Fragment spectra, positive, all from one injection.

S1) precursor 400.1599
MAIN PEAKS (above 20% of base peak)	134.0596 [C8H8NO+]	296.1137
OTHER PEAKS (below 20%)	116.0492 [C8H6N+]	135.0627	152.0708 [C8H10NO2+]	297.1165	400.1643
Call: Ion formula probably C18H26NO9+. Elutes at 220 s.
Structure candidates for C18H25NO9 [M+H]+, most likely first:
CNc1ccccc1C(=O)OCC1OC(OC(C)(C)C(=O)O)C(O)C(O)C1O (in silico) (11%)
not listed (89%)

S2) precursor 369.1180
MAIN PEAKS (above 20% of base peak)	175.0371	207.0654 [C11H11O4+]	369.1195 [C17H21O9+ (precursor)]
OTHER PEAKS (below 20%)	123.0792	128.0630	147.0443 [C9H7O2+]	163.1133	173.9939	179.0741	208.0718 [C11H12O4+•]	213.1437	214.0992	351.1203	352.1035
Call: Ion C17H21O9+, likely [M+H]+ of C17H20O9; structure open. Elutes at 220 s.

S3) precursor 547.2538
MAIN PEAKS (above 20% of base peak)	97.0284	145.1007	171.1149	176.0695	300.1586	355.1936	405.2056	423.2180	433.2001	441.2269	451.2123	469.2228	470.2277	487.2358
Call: Composition C29H39O10+; not identified further. This scan alone may not settle the call. Elutes at 222 s.

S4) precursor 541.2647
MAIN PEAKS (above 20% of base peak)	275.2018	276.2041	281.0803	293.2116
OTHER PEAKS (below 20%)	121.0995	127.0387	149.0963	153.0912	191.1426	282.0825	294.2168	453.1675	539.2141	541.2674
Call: Ion formula probably C27H41O11+. This scan alone may not settle the call. Elutes at 224 s.

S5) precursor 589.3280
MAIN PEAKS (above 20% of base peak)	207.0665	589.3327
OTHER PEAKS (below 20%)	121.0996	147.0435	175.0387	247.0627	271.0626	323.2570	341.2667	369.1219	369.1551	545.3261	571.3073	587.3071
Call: No formula scored well. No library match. Elutes at 225 s.

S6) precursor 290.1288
MAIN PEAKS (above 20% of base peak)	130.0649 [C9H8N+]	233.1072 [C16H13N2+]	290.1295 [C18H16N3O+ (precursor)]
OTHER PEAKS (below 20%)	95.0867	131.0671	161.0721	229.0863	230.0842	232.0926	247.0854 [C16H11N2O+]	251.0695	262.1328 [C17H16N3+]	271.1314	273.0620
Call: Ion C18H16N3O+, likely [M+H]+ of C18H15N3O; structure open. Elutes at 225 s.
Structure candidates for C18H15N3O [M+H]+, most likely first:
2-(1H-indol-3-ylmethyl)-3-methyl-2,7-naphthyridin-1-one, Cc1cc2ccncc2c(=O)n1Cc1c[nH]c2ccccc12 (14%)
2-[2-(1H-indol-3-yl)ethyl]-3H-quinazolin-4-one, O=c1[nH]c(CCc2c[nH]c3ccccc23)nc2ccccc12 (6%)
N-(1H-indol-3-ylmethyl)-1H-indole-3-carboxamide, O=C(NCc1c[nH]c2ccccc12)c1c[nH]c2ccccc12 (3%)
not listed (77%)

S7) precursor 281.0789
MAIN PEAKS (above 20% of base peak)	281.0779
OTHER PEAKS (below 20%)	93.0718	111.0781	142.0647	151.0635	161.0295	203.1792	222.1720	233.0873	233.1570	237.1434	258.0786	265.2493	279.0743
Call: Ion formula probably C15H14NaO4+. This scan alone may not settle the call. Much of the strong signal is not assigned to this ion. Elutes at 227 s.

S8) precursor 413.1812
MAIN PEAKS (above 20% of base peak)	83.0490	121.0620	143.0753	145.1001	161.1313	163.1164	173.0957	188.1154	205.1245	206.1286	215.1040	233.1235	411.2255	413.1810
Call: Ion formula probably C20H29O9+. This scan alone may not settle the call. Much of the strong signal is not assigned to this ion. Elutes at 229 s.

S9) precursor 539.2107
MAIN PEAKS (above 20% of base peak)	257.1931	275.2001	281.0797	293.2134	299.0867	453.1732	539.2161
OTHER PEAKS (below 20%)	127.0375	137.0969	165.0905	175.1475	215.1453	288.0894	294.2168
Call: No formula scored well. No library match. Elutes at 229 s.

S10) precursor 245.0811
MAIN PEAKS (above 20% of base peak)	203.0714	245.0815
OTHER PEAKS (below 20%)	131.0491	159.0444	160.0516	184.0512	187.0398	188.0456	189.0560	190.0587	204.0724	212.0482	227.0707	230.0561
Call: Composition C14H13O4+; not identified further. This scan alone may not settle the call. Elutes at 230 s.

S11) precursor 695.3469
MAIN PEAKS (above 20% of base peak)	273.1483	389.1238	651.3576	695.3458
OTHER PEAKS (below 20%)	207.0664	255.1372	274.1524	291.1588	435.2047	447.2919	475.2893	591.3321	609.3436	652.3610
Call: Neutral losses: CO2 to 651.3576. No formula scored well. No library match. Elutes at 230 s.

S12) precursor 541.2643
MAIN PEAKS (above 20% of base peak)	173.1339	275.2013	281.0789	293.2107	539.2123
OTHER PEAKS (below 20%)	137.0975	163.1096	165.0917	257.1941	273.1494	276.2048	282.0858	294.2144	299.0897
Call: Composition C27H41O11+; not identified further. This scan alone may not settle the call. Elutes at 230 s.

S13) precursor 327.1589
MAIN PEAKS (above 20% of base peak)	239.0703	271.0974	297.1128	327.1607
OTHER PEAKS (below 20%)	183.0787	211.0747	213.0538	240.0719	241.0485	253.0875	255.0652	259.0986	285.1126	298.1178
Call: Neutral losses: C3H6 to 285.1126. No formula scored well. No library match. Elutes at 232 s.

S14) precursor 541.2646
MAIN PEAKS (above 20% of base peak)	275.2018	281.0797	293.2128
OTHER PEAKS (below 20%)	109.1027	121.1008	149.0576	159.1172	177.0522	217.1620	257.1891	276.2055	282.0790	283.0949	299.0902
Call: Composition C27H41O11+; not identified further. This scan alone may not settle the call. Elutes at 232 s.

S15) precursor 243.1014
MAIN PEAKS (above 20% of base peak)	131.0493 [C9H7O+]	159.0447 [C10H7O2+]	189.0549 [C11H9O3+]	201.0592	243.1021 [C15H15O3+ (precursor)]
OTHER PEAKS (below 20%)	115.0544 [C9H7+]	117.0681	144.0601	169.0620	173.0583	175.0405	187.0376 [C11H7O3+]	190.0635	191.0529
Call: Composition C15H15O3+; not identified further. This scan alone may not settle the call. Elutes at 232 s.
Structure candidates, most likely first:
Auraptenol, C=C(C)C(O)Cc1c(OC)ccc2ccc(=O)oc12 as [M+H-H2O]+ (11%)
Meranzin, COc1ccc2ccc(=O)oc2c1CC(O)C(C)(C)O as [M+H-2H2O]+ (6%)
8-(2,3-dihydroxypentyl)-7-methoxychromen-2-one, CCC(O)C(O)Cc1c(OC)ccc2ccc(=O)oc12 as [M+H-2H2O]+ (3%)
Micromarin F, COc1ccc2ccc(=O)oc2c1CC=C(C)CO as [M+H-H2O]+ (3%)
not listed (77%)

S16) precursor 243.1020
MAIN PEAKS (above 20% of base peak)	131.0484 [C9H7O+]	189.0544 [C11H9O3+]	201.0531	243.1008 [C15H15O3+ (precursor)]
OTHER PEAKS (below 20%)	159.0446 [C10H7O2+]	166.0796	168.0552	171.0436 [C11H7O2+]	175.0382 [C10H7O3+]	185.0627	187.0411	188.0780	203.0698 [C12H11O3+]	212.0806
Call: Ion C15H15O3+, likely [M+H]+ of C15H14O3; structure open. This scan alone may not settle the call. Elutes at 233 s.
Structure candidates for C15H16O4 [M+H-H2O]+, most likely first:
Auraptenol, C=C(C)C(O)Cc1c(OC)ccc2ccc(=O)oc12 (13%)
not listed (87%)

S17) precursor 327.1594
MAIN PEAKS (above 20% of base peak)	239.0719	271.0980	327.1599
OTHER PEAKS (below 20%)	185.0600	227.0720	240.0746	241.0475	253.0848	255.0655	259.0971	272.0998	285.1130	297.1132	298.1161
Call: Composition C20H23O4+; not identified further. This scan alone may not settle the call. Elutes at 237 s.

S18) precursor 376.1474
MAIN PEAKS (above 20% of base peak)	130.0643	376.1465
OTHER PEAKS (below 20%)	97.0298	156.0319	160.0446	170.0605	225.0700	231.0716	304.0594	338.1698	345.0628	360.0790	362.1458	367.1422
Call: Candidate ion formulas, none certain: C16H21F3N3O4+ 0.81. The first would be C16H20F3N3O4 as [M+H]+. Under C16H21F3N3O4+: fragments: 231.0716 C13H9F2N2+, 225.0700 C15H10FO+, 130.0643 C9H8N+, 97.0298 C2H6FO3+. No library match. Elutes at 239 s.

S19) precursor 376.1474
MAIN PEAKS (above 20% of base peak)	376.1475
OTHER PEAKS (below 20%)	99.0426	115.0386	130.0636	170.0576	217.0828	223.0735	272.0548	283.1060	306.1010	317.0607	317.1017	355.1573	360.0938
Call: By mass alone: 115.0386 C5H7O3+. No formula scored well. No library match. Elutes at 240 s.

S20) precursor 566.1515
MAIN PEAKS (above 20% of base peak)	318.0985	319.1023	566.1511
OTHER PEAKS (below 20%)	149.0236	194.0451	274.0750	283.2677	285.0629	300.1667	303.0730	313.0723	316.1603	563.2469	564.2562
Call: Ion formula probably C25H28NO14+. This scan alone may not settle the call. Elutes at 242 s.

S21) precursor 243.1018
MAIN PEAKS (above 20% of base peak)	131.0473	189.0536 [C11H9O3+]	243.1023 [C15H15O3+ (precursor)]
OTHER PEAKS (below 20%)	105.0706 [C8H9+]	115.0537 [C9H7+]	121.1042	155.0921	159.0412	160.0530	173.0596 [C11H9O2+]	181.0667	187.0734	201.0522	229.0484
Call: Ion C15H15O3+, likely [M+H]+ of C15H14O3; structure open. Likely class: Coumarins and derivatives. Elutes at 243 s.
Structure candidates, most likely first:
Auraptenol, C=C(C)C(O)Cc1c(OC)ccc2ccc(=O)oc12 as [M+H-H2O]+ (10%)
8-(2,3-dihydroxypentyl)-7-methoxychromen-2-one, CCC(O)C(O)Cc1c(OC)ccc2ccc(=O)oc12 as [M+H-2H2O]+ (4%)
not listed (86%)

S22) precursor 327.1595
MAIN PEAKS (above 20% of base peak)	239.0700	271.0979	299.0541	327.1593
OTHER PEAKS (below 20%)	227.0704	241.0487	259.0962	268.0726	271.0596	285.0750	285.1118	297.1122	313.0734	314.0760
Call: Composition C20H23O4+; not identified further. This scan alone may not settle the call. Elutes at 244 s.

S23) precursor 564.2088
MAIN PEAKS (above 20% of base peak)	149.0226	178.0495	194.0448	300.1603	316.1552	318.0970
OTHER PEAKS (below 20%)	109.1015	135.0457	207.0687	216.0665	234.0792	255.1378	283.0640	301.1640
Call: Ion formula probably C27H34NO12+. This scan alone may not settle the call. Elutes at 244 s.

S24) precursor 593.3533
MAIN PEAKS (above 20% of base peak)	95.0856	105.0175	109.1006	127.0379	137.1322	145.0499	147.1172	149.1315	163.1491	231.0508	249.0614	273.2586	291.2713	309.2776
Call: Ion C29H53O12+, likely [M+H]+ of C29H52O12; structure open. Elutes at 247 s.

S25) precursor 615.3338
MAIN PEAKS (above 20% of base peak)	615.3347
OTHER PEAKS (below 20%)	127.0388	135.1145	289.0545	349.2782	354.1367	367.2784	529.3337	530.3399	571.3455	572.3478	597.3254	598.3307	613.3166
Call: Ion formula probably C29H52NaO12+. This ion alone may not settle the call. Elutes at 247 s.

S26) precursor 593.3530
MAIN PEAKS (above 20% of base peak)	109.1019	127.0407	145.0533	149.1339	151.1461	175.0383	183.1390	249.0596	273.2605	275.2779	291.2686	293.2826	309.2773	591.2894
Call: Ion formula probably C29H53O12+. This scan alone may not settle the call. Much of the strong signal is not assigned to this ion. Elutes at 249 s.

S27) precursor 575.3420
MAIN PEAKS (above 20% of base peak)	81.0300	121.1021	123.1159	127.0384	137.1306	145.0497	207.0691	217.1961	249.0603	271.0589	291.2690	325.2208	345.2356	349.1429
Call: Ion formula probably C29H51O11+. This scan alone may not settle the call. Elutes at 252 s.

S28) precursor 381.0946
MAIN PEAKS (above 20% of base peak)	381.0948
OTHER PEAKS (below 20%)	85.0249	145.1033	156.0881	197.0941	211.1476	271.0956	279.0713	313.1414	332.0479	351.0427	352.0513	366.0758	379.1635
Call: Ion formula probably C19H18NaO7+. Elutes at 254 s.

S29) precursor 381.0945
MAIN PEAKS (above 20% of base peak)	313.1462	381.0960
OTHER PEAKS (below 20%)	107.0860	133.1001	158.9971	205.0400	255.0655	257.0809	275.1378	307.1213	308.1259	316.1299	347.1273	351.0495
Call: Ion formula probably C19H18NaO7+. Elutes at 255 s.

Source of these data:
Organism: Citrus sinensis
Mass spectrometer: maXis 4G
Preparation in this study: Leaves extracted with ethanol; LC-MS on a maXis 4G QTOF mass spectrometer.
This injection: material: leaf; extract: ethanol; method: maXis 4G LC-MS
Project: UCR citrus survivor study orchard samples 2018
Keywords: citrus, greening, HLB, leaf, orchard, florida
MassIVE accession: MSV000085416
